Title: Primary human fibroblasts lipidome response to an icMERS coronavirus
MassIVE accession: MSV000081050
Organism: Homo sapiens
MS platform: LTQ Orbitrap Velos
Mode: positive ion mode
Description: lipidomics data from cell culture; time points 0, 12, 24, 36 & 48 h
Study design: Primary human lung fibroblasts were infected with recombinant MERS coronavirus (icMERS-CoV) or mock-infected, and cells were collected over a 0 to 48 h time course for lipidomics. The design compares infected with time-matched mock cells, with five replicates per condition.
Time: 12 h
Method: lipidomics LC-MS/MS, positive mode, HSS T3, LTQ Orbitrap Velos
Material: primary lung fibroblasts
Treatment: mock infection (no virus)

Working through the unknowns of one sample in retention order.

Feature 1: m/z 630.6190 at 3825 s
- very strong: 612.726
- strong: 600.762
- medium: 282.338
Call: Likely inorganic or metal-containing ion.

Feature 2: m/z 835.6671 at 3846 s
- very strong: 653.606
- strong: 146.982 [C2H5NaO4P+],184.074,652.601,777.598
- medium: 776.594 [C44H84NNaO6P+ loss of C3H9N]
Call: Composition C47H93N2NaO6P+; not identified further.

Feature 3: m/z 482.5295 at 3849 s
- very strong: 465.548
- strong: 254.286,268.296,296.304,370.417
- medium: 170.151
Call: Composition C32H68NO+; not identified further. A better scan would help confirm this. Much of the strong signal is not assigned to this ion.
